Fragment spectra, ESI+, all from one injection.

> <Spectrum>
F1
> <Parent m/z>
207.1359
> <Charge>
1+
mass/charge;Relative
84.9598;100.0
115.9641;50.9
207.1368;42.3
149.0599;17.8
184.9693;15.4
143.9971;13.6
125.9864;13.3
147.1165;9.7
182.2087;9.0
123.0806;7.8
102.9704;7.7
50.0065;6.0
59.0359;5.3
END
Low-mass fragments fit 147.1165 C11H15+. Retention time: 253 s.

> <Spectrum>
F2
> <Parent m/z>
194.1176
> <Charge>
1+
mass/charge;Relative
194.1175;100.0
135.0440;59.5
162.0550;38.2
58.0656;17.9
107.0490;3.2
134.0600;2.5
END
Tentatively (4-carboxyphenyl)methyl-trimethylazanium, C[N+](C)(C)Cc1ccc(C(=O)O)cc1 (C11H16NO2, [M]+). Retention time: 254 s.
Peaks: 194.1175: precursor; 135.0440: C8H7O2+ (C3H9N lost); 134.0600: C8H8NO+ (C3H8O lost); 107.0490: C7H7O+ (C4H9NO lost); 58.0656: C3H8N+ (C8H8O2 lost)
Candidates for C11H16NO2 [M]+, with the chance of each: (4-carboxyphenyl)methyl-trimethylazanium, C[N+](C)(C)Cc1ccc(C(=O)O)cc1, p=54%; (3-carboxyphenyl)methyl-trimethylazanium, C[N+](C)(C)Cc1cccc(C(=O)O)c1, p=6%; something else, p=40%

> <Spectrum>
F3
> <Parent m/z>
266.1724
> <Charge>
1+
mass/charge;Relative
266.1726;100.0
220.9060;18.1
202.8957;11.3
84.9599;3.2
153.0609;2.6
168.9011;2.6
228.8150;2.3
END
Likely inorganic or metal-containing ion. A better scan would help confirm this. Retention time: 259 s.

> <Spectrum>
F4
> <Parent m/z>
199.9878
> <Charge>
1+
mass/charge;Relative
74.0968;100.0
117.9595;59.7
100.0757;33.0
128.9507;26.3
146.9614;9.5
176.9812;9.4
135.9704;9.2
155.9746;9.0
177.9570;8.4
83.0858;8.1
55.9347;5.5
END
Likely inorganic or metal-containing ion. Retention time: 259 s.

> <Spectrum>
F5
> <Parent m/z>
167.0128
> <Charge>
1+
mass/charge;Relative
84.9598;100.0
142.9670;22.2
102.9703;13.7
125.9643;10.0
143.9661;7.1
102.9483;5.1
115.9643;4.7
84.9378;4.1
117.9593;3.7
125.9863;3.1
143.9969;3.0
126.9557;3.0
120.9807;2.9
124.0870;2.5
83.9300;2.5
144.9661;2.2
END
Likely inorganic or metal-containing ion. Retention time: 260 s.

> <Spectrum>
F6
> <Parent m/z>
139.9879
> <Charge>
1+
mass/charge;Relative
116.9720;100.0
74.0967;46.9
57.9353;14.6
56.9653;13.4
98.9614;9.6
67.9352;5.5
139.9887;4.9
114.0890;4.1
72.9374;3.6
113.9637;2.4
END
Likely inorganic or metal-containing ion. Retention time: 261 s.

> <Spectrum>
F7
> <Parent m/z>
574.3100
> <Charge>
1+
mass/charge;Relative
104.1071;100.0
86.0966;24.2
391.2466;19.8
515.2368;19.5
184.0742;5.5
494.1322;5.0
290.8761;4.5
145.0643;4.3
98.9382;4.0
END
A weak lead: LPC 18:2;O2, C26H50NO9P, [M+Na]+. Retention time: 261 s.
Peaks: 515.2368: C23H41NaO9P+ (C3H9N lost); 391.2466: C21H36NaO5+ (C5H14NO4P lost); 145.0643: C10H9O+; 104.1071: C5H14NO+; 86.0966: C5H12N+

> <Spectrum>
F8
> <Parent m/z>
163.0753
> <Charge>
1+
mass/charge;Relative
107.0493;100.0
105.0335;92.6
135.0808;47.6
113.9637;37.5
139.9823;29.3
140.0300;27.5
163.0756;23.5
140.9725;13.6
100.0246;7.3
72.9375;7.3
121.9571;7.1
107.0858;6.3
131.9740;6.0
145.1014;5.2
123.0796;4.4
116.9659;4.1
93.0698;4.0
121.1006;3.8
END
Likely formula C10H10O2 ([M+H]+, ion C10H11O2+). A better scan would help confirm this. Retention time: 262 s.
Peaks: 163.0756: precursor; 135.0808: C9H11O+ (CO lost); 107.0858: C8H11+ (C2O2 lost); 107.0493: C7H7O+ (C3H4O lost); 105.0335: C7H5O+ (C3H6O lost); 93.0698: C7H9+ (C3H2O2 lost)

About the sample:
Organism: Mus musculus
Instrument: Q Exactive
Preparation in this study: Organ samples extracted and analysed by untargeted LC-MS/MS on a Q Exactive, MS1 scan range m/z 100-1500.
Sex: female
Material: lung
Dataset: ABX 3D Mouse Plates 22-28
Tags: 3DMouse
Repository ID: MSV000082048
